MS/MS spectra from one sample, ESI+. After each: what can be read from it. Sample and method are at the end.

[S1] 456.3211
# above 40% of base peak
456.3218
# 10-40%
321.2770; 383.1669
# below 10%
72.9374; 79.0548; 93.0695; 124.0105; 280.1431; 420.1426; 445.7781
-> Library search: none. No confident formula. Small ions: 93.0695 C7H9+, 79.0548 C6H7+. Eluted at 7.1 min.

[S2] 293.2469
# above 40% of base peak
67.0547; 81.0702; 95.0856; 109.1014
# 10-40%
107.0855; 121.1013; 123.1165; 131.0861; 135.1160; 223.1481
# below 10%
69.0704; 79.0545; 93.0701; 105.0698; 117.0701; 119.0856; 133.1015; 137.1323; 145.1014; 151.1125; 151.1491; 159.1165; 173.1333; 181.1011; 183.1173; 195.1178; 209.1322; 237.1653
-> Tentatively the lipid FA 18:3 methyl ester (C19H32O2, [M+H]+). Confidence 0.62. Eluted at 7.1 min.

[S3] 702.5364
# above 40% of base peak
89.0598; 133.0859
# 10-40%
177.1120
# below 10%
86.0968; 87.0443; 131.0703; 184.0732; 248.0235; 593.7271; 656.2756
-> Best ion formula, uncertain: C35H76NO12+. Confidence 0.58. Eluted at 7.1 min.
Structure candidates for C35H72O12 [M+NH4]+, most likely first: CCCCCCCCCCCCCOCCOCCOCCOCCOCCOCCOCCOCCOCCOCCOCCO (41%) | other (59%)

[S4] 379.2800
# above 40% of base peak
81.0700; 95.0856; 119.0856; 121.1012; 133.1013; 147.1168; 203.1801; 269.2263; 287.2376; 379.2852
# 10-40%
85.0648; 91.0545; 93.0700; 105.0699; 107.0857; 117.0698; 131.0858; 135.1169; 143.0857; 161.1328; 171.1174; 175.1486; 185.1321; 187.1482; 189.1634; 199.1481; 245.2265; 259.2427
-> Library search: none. No confident formula. Small ions: 133.1013 C10H13+, 121.1012 C9H13+, 81.0700 C6H9+. Eluted at 7.1 min.

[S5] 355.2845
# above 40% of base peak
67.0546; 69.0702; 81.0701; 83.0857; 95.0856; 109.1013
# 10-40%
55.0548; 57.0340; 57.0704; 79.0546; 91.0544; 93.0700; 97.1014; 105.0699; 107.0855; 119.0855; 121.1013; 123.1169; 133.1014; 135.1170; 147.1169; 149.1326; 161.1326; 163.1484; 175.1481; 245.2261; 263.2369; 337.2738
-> Ion C21H39O4+, likely [M+H]+ of C21H38O4; structure open. Confidence 0.97. Eluted at 7.1 min.

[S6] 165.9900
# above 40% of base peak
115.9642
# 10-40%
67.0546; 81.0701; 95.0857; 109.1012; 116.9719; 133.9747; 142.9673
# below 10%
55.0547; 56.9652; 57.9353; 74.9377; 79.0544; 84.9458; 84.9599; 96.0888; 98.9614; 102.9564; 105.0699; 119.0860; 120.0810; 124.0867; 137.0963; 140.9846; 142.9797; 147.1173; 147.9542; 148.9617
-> Reads as inorganic or metal-containing ion. Confidence 0.80. Eluted at 7.1 min.

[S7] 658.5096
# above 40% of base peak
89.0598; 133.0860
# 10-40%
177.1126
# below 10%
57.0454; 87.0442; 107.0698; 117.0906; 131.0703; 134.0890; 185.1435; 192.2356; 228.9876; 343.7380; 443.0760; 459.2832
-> Ion C33H72NO11+, likely [M+NH4]+ of C33H68O11; structure open. Class: Organooxygen compounds. Confidence 0.78. Eluted at 7.1 min.
Structure candidates for C33H68O11 [M+NH4]+, most likely first: C13-Alcohol-10-ethoxylate, CCCCCCCCCCCCCOCCOCCOCCOCCOCCOCCOCCOCCOCCOCCO (23%) | CCCCCCCCCCCC(C)OCCOCCOCCOCCOCCOCCOCCOCCOCCOCCO (20%) | CC(C)CCCCCCCCCCOCCOCCOCCOCCOCCOCCOCCOCCOCCOCCO (5%) | other (52%)

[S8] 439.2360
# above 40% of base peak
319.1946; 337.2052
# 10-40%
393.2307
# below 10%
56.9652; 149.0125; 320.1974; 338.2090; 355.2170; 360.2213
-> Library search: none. Candidate ion formulas, none certain: C23H36ClN2O4+ (score 0.12, explains 87%). Mass differences fit CH2O2 to 393.2307. Eluted at 7.1 min.

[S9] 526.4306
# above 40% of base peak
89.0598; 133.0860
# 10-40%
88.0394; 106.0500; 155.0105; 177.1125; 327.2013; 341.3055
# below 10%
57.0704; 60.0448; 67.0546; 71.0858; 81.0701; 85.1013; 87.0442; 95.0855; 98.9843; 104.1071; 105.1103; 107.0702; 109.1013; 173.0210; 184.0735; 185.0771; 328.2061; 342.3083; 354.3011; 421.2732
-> Best ion formula, uncertain: C27H60NO8+. Confidence 0.80. Eluted at 7.2 min.

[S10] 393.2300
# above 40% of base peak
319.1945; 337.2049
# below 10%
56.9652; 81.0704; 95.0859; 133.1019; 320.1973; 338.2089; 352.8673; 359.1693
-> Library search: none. Candidate ion formulas, none certain: C22H34ClN2O2+ (score 0.13, explains 72%); C19H37O6S+ (score 0.11, explains 72%). Eluted at 7.2 min.

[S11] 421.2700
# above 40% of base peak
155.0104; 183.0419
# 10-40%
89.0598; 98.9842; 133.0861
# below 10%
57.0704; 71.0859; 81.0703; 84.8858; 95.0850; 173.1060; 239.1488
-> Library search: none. Candidate ion formulas, none certain: C21H42O6P+ (score 0.36, explains 95%). Small ions: 133.0861 C6H13O3+, 89.0598 C4H9O2+, 57.0704 C4H9+. Commonly read as 89.0598 (polyethylene glycol unit), though other structures fit. Eluted at 7.2 min.

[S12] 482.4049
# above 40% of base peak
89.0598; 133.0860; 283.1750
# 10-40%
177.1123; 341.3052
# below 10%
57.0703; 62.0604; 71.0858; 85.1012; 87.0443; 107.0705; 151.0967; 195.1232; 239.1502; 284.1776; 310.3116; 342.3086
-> Ion C25H56NO7+, likely [M+NH4]+ of C25H52O7; structure open. Class: Organooxygen compounds. Confidence 0.88. Eluted at 7.2 min.
Structure candidates for C25H52O7 [M+NH4]+, most likely first: CCCCCCCCCCCCCOCCOCCOCCOCCOCCOCCO (27%) | CCCCCCCCCCCC(C)OCCOCCOCCOCCOCCOCCO (in silico) (8%) | other (65%)

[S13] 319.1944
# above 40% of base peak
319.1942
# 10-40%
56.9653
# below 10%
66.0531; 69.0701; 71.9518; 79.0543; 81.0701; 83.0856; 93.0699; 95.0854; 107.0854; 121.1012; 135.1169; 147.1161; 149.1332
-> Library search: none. No confident formula. Small ions: 121.1012 C9H13+, 107.0854 C8H11+, 93.0699 C7H9+. Eluted at 7.2 min.

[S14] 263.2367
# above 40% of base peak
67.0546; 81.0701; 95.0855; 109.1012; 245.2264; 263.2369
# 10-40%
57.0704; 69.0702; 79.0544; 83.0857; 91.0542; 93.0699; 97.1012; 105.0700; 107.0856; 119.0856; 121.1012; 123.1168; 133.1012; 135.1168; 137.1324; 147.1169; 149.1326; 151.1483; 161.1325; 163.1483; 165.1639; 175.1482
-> The ion is C18H31O+. Class: Fatty Acyls. Confidence 1.00. Eluted at 7.2 min.

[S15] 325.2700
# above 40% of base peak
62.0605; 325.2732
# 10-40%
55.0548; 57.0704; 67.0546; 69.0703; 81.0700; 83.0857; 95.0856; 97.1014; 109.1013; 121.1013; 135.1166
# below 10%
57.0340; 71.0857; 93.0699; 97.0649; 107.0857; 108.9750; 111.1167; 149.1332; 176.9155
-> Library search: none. No confident formula. Small ions: 81.0700 C6H9+, 69.0703 C5H9+, 62.0605 C2H8NO+. Eluted at 7.3 min.

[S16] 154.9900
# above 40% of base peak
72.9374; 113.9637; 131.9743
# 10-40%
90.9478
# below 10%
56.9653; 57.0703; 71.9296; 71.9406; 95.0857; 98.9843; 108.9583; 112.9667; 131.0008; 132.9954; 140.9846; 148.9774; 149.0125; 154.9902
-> Reads as inorganic or metal-containing ion. Confidence 0.80. Eluted at 7.3 min.

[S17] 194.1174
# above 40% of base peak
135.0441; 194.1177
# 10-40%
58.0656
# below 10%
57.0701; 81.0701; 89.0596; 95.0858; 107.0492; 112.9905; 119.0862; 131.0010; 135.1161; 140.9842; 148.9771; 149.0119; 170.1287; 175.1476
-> [M]+ of C11H16NO2; best candidate, uncertain: (4-carboxyphenyl)methyl-trimethylazanium, C[N+](C)(C)Cc1ccc(C(=O)O)cc1. Confidence 0.57. Eluted at 7.3 min.
Structure candidates for C11H16NO2 [M]+, most likely first: (4-carboxyphenyl)methyl-trimethylazanium, C[N+](C)(C)Cc1ccc(C(=O)O)cc1 (57%) | (3-carboxyphenyl)methyl-trimethylazanium, C[N+](C)(C)Cc1cccc(C(=O)O)c1 (6%) | other (37%)

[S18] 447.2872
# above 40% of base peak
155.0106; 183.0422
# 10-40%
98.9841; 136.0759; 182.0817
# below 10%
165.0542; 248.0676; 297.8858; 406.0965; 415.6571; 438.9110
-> Best ion formula, uncertain: C23H44O6P+. Another ion of the same compound would help confirm this. Confidence 0.68. Eluted at 7.4 min.

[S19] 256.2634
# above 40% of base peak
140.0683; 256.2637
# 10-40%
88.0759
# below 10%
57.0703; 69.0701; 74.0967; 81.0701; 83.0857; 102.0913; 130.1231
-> Ion C16H34NO+, likely [M+H]+ of C16H33NO; structure open. Eluted at 7.4 min.

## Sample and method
Source: Mus musculus
MS platform: Q Exactive
This injection: extract: methanol-water (1:1); method: reverse phase C18, positive ESI, Q Exactive; material: ileum
Study: ABX 3D Mouse Plates 1-16
Keywords: 3DMouse
